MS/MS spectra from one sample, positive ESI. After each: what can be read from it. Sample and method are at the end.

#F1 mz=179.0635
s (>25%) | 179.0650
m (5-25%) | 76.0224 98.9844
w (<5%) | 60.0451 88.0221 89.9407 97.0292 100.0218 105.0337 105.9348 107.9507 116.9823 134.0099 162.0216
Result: Likely inorganic or metal-containing ion. This scan alone may not settle the call. Elutes at 2.2 min. Energy setting: 30.

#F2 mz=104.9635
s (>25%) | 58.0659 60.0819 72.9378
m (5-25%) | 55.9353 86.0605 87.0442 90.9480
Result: Reads as iron adduct ion (FeCH5O2+). Elutes at 2.2 min. Energy setting: 30.

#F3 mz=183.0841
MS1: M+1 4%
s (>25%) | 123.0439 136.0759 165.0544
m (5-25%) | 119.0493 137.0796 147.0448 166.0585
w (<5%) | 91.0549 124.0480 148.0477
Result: Likely Tyrosine, NC(Cc1ccc(O)cc1)C(=O)O (C9H11NO3, [M+H]+). Class: Carboxylic acids and derivatives. What was isolated is the M+1 isotope of that ion. Elutes at 2.2 min. Energy setting: 30.

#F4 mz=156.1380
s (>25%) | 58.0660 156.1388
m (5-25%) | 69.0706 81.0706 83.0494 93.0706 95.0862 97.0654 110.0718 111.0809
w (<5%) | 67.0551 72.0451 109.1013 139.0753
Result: Tentatively Triacetonamine, CC1(C)CC(=O)CC(C)(C)N1 (C9H17NO, [M+H]+). Elutes at 2.3 min. Energy setting: 30.
Ranked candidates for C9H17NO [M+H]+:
Triacetonamine, CC1(C)CC(=O)CC(C)(C)N1, p=0.63
6-amino-2-methyloct-2-en-4-one, CCC(N)CC(=O)C=C(C)C, p=0.03
none of these, p=0.34
Peak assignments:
m/z 156.1388 C9H18NO+ precursor
m/z 111.0809 C7H11O+
m/z 109.1013 C8H13+
m/z 97.0654 C6H9O+
m/z 95.0862 C7H11+
m/z 93.0706 C7H9+
m/z 83.0494 C5H7O+
m/z 81.0706 C6H9+
m/z 72.0451 C3H6NO+
m/z 69.0706 C5H9+
m/z 58.0660 C3H8N+

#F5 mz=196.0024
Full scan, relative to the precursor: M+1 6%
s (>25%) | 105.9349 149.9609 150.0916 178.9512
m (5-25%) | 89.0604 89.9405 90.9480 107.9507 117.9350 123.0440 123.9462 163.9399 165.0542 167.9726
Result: Likely inorganic or metal-containing ion. Elutes at 2.2 min. Energy setting: 30.

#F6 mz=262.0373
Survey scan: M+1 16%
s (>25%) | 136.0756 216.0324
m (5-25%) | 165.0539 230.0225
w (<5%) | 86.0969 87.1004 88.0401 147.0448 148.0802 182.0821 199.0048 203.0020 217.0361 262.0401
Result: Likely tyrosine O-sulfate, NC(Cc1ccc(OS(=O)(=O)O)cc1)C(=O)O (C9H11NO6S, [M+H]+). Class: Carboxylic acids and derivatives. Elutes at 2.2 min. Energy setting: 30.
Ranked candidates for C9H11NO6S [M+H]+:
tyrosine O-sulfate, NC(Cc1ccc(OS(=O)(=O)O)cc1)C(=O)O, p=0.75
none of these, p=0.25
Peak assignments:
m/z 262.0401 C9H12NO6S+ precursor
m/z 216.0324 C8H10NO4S+
m/z 136.0756 C8H10NO+ tyrosine immonium

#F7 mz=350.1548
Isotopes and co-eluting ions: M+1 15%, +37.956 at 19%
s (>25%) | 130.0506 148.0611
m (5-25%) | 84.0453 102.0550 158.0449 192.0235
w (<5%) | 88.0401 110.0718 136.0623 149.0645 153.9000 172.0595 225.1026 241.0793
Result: Likely formula C13H20N2O8 ([M+NH4]+, ion C13H24N3O8+). Elutes at 2.3 min. Energy setting: 30.
Peak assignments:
m/z 158.0449 C6H8NO4+
m/z 148.0611 C5H10NO4+
m/z 130.0506 C5H8NO3+
m/z 102.0550 C4H8NO2+
m/z 84.0453 C4H6NO+

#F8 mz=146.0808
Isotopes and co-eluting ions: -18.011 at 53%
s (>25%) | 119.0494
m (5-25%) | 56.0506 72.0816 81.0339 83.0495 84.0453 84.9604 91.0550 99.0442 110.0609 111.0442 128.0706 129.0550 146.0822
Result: The ion is C6H12NO3+. Some main peaks are unassigned, so the spectrum may be mixed. Elutes at 2.2 min. Energy setting: 30.

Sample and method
Sample origin: Homo sapiens
MS platform: Agilent 6545 QTOF
Run details: extract: 80% methanol; material: breast cancer cells; strain: MDA-MB-231; genotype: control (empty vector); chromatography: Reversed phase; Agilent InfityLab Poroshell 120 SB-C18 (100 x 2.1mm, 2.7um)
Study: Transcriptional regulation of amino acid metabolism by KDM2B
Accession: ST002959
